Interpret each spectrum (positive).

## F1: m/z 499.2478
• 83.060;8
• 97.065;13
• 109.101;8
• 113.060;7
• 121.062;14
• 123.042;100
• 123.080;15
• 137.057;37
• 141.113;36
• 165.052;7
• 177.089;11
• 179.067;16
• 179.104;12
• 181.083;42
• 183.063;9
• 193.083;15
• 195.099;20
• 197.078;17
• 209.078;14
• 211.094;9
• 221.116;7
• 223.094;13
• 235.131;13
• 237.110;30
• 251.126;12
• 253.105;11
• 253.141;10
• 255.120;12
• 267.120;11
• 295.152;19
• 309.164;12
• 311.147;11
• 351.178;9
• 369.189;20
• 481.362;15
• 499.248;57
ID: Small ions: 141.113 C6H13N4+, 113.060 C6H9O2+, 109.101 C8H13+, 97.065 C6H9O+, 83.060 C4H7N2+. No formula scored well. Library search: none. tR 382 s.

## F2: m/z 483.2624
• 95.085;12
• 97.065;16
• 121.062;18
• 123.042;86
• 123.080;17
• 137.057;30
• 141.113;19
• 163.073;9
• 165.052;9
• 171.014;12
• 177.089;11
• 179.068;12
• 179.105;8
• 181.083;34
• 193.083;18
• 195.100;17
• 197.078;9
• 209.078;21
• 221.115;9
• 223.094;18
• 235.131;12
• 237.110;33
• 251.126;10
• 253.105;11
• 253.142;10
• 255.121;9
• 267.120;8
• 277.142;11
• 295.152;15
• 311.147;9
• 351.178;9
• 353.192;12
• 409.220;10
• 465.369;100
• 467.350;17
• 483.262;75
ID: Small ions: 141.113 C6H13N4+, 97.065 C6H9O+, 95.085 C7H11+. No formula scored well. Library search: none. tR 388 s.

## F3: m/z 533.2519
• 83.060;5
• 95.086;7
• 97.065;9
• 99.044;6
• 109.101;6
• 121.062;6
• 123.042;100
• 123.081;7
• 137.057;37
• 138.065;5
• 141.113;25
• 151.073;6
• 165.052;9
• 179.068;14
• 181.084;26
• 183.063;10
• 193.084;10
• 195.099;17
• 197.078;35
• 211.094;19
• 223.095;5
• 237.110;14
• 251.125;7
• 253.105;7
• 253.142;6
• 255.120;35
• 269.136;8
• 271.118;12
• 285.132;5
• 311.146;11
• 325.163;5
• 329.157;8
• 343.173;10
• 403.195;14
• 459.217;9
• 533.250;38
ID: Small ions: 141.113 C6H13N4+, 109.101 C8H13+, 99.044 C5H7O2+, 97.065 C6H9O+, 95.086 C7H11+. No formula scored well. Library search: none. tR 391 s.

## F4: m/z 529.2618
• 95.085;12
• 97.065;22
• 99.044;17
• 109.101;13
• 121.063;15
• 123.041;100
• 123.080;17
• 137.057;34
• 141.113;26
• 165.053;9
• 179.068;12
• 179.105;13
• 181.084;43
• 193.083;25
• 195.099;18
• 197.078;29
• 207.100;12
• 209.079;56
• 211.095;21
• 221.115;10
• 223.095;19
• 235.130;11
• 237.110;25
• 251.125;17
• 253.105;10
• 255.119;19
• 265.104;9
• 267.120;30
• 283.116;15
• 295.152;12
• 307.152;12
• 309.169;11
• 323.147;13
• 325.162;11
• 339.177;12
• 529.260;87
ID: Small ions: 141.113 C6H13N4+, 109.101 C8H13+, 99.044 C5H7O2+, 97.065 C6H9O+, 95.085 C7H11+. Candidate ion formulas, none certain: C24H42NaO11+ (91% of fragment height). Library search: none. tR 393 s.

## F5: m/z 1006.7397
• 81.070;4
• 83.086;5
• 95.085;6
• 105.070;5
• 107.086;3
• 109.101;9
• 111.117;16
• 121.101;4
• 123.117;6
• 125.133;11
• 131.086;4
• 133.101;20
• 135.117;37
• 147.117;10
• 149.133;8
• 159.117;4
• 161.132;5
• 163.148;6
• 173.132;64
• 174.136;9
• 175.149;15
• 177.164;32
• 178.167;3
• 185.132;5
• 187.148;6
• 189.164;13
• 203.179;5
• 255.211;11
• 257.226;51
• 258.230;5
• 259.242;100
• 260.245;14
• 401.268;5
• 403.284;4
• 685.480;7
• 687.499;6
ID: Small ions: 173.132 C13H17+, 163.148 C12H19+, 161.132 C12H17+, 149.133 C11H17+, 147.117 C11H15+, 135.117 C10H15+, 133.101 C10H13+, 125.133 C9H17+, 123.117 C9H15+, 111.117 C8H15+, 109.101 C8H13+, 95.085 C7H11+. No formula scored well. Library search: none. tR 393 s.

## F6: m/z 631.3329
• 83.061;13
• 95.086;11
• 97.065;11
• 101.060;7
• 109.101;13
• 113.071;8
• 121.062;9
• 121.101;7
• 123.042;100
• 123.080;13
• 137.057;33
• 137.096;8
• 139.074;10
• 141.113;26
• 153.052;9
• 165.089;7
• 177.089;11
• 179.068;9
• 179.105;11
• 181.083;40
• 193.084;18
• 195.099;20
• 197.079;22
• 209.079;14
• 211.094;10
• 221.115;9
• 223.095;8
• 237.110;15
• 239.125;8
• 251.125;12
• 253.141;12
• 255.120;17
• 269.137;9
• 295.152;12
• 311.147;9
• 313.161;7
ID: Small ions: 141.113 C6H13N4+, 137.096 C9H13O+, 121.101 C9H13+, 113.071 C5H9N2O+, 109.101 C8H13+, 101.060 C5H9O2+, 97.065 C6H9O+, 95.086 C7H11+, 83.061 C4H7N2+. No formula scored well. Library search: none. tR 394 s.

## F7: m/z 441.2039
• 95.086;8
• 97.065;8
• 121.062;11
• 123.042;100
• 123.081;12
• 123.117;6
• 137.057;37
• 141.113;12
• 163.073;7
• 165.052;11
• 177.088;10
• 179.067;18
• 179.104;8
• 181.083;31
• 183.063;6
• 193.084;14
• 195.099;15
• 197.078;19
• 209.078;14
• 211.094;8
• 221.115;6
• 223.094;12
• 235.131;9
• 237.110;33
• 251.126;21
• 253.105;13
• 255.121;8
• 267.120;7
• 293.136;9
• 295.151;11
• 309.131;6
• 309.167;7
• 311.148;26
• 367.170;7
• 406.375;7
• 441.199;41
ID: Likely magnesium adduct ion: MgC17H34N2O8Na+. Estimated probability 0.56. tR 395 s.

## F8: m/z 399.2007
• 95.086;5 "C7H11+"
• 97.065;11 "C6H9O+"
• 99.044;6 "C5H7O2+"
• 101.060;4 "C5H9O2+"
• 121.062;6 "C6H10NaO+"
• 123.042;61 "C5H8NaO2+"
• 123.081;8
• 125.021;4 "C4H6NaO3+"
• 137.057;25 "C6H10NaO2+"
• 179.068;7 "C8H12NaO3+"
• 179.104;7 "C9H16NaO2+"
• 181.084;24 "C8H14NaO3+"
• 183.063;12 "C7H12NaO4+"
• 193.084;29 "C9H14NaO3+"
• 195.099;18 "C9H16NaO3+"
• 197.079;16 "C8H14NaO4+"
• 199.073;5
• 207.099;14 "C10H16NaO3+"
• 209.078;31 "C9H14NaO4+"
• 209.115;5 "C10H18NaO3+"
• 211.095;11 "C9H16NaO4+"
• 223.095;7 "C10H16NaO4+"
• 237.111;11 "C11H18NaO4+"
• 239.126;5 "C11H20NaO4+"
• 251.089;8 "C11H16NaO5+"
• 251.125;12 "C12H20NaO4+"
• 255.120;18 "C11H20NaO5+"
• 267.121;30 "C12H20NaO5+"
• 269.078;6
• 269.136;9 "C12H22NaO5+"
• 295.152;5 "C14H24NaO5+"
• 311.146;10 "C14H24NaO6+"
• 311.182;5 "C15H28NaO5+"
• 325.161;8
• 381.315;9
• 399.198;100 "precursor"
ID: Likely formula C18H32O8 ([M+Na]+, ion C18H32NaO8+). Estimated probability 0.84. tR 399 s.

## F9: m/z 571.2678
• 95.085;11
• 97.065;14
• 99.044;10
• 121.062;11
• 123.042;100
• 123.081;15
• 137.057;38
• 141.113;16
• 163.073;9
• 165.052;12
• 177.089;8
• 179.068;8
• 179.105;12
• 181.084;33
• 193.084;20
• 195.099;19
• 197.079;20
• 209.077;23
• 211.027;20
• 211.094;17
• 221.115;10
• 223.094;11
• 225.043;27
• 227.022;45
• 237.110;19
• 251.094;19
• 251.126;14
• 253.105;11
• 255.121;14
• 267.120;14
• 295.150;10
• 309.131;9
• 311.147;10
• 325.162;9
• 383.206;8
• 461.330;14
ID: Small ions: 141.113 C6H13N4+, 99.044 C5H7O2+, 97.065 C6H9O+, 95.085 C7H11+. No formula scored well. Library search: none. tR 400 s.

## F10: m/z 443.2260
• 95.047;5 "C4H8NaO+"
• 97.065;8 "C6H9O+"
• 121.062;10 "C6H10NaO+"
• 123.042;100 "C5H8NaO2+"
• 123.080;11
• 125.021;7 "C4H6NaO3+"
• 137.057;34 "C6H10NaO2+"
• 138.066;7
• 139.073;7 "C6H12NaO2+"
• 165.053;5 "C7H10NaO3+"
• 177.089;12 "C9H14NaO2+"
• 179.068;10 "C8H12NaO3+"
• 179.104;9 "C9H16NaO2+"
• 181.083;41 "C8H14NaO3+"
• 183.063;21 "C7H12NaO4+"
• 193.084;10 "C9H14NaO3+"
• 195.099;21 "C9H16NaO3+"
• 197.078;25 "C8H14NaO4+"
• 209.078;24 "C9H14NaO4+"
• 211.095;9 "C9H16NaO4+"
• 221.116;6 "C11H18NaO3+"
• 223.095;15 "C10H16NaO4+"
• 235.131;9 "C12H20NaO3+"
• 237.110;28 "C11H18NaO4+"
• 237.145;8 "C12H22NaO3+"
• 239.126;5 "C11H20NaO4+"
• 251.125;15 "C12H20NaO4+"
• 253.106;5 "C11H18NaO5+"
• 253.142;6 "C12H22NaO4+"
• 255.120;35 "C11H20NaO5+"
• 283.117;17
• 295.152;14 "C14H24NaO5+"
• 311.147;14 "C14H24NaO6+"
• 313.160;9
• 369.189;12 "C17H30NaO7+"
• 443.227;87 "precursor"
ID: Likely formula C20H36O9 ([M+Na]+, ion C20H36NaO9+). Estimated probability 0.72. tR 402 s.

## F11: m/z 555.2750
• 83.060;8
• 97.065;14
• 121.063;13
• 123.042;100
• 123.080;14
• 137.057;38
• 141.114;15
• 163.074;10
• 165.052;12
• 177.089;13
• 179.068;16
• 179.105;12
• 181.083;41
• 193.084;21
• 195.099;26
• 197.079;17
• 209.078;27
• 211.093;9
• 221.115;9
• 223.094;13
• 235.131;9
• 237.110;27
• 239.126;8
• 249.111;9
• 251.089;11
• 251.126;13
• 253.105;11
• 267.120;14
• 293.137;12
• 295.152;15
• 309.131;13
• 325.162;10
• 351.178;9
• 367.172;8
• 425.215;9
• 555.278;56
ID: Small ions: 141.114 C6H13N4+, 97.065 C6H9O+, 83.060 C4H7N2+. No formula scored well. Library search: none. tR 404 s.

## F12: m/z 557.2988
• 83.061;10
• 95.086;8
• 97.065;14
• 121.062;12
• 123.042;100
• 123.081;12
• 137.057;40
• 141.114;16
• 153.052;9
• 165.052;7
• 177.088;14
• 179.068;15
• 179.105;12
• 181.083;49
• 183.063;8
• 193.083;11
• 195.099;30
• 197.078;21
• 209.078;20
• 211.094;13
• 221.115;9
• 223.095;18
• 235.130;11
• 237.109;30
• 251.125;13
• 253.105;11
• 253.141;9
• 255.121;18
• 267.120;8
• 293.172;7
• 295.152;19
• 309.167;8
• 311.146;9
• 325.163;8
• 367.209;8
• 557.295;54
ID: Small ions: 141.114 C6H13N4+, 97.065 C6H9O+, 95.086 C7H11+, 83.061 C4H7N2+. Candidate ion formulas, none certain: C32H42N2NaO5+ (96% of fragment height). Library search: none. tR 405 s.

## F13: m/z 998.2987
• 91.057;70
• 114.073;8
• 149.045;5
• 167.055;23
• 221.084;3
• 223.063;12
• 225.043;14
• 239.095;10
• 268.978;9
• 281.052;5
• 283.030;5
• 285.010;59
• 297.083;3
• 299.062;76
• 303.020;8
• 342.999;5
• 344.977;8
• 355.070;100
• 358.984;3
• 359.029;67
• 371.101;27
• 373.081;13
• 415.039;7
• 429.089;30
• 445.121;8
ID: Likely siloxane background ion. Estimated probability 0.95. tR 408 s.

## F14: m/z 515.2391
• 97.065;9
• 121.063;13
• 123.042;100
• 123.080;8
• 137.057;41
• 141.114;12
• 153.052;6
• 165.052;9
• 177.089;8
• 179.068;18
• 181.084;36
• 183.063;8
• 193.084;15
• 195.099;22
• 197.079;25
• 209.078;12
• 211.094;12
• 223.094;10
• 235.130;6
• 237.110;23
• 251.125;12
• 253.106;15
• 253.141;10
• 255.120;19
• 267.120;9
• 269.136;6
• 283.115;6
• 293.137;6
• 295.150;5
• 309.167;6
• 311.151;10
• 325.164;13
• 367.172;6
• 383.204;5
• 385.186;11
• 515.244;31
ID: Small ions: 141.114 C6H13N4+, 97.065 C6H9O+. No formula scored well. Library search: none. tR 410 s.

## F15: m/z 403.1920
• 80.024;3
• 95.047;5 "C4H8NaO+"
• 97.065;6 "C6H9O+"
• 99.044;3 "C5H7O2+"
• 101.060;2
• 121.062;3
• 123.042;71 "C5H8NaO2+"
• 123.080;5
• 125.021;5 "C4H6NaO3+"
• 129.018;2
• 137.057;35 "C6H10NaO2+"
• 138.065;8
• 139.073;4 "C6H12NaO2+"
• 151.073;7 "C7H12NaO2+"
• 155.068;2
• 165.052;5 "C7H10NaO3+"
• 179.068;8 "C8H12NaO3+"
• 179.105;3 "C9H16NaO2+"
• 181.084;18 "C8H14NaO3+"
• 183.063;23 "C7H12NaO4+"
• 195.099;13 "C9H16NaO3+"
• 197.078;41 "C8H14NaO4+"
• 197.116;4 "C9H18NaO3+"
• 211.094;16 "C9H16NaO4+"
• 223.094;3
• 237.111;3
• 255.120;69 "C11H20NaO5+"
• 269.137;3 "C12H22NaO5+"
• 271.093;3
• 271.118;12
• 271.144;2
• 297.132;3
• 311.146;3
• 329.157;33 "C14H26NaO7+"
• 403.195;100 "precursor"
ID: Tentative composition C17H32NaO9+. Estimated probability 0.64. tR 410 s.

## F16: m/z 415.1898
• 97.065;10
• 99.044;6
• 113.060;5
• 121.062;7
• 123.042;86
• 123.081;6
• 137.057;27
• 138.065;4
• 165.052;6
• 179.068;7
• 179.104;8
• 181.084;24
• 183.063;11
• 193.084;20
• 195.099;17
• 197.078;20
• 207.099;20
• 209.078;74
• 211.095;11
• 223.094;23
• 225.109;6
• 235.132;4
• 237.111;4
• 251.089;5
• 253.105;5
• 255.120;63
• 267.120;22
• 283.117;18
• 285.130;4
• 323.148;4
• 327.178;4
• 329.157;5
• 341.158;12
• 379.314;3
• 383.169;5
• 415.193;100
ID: Small ions: 113.060 C6H9O2+, 99.044 C5H7O2+, 97.065 C6H9O+. No formula scored well. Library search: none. tR 413 s.

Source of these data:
MS platform: Q Exactive
Method: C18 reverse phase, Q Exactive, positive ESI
Run type: blank
Title: Lab ETNP 2017 and 2018
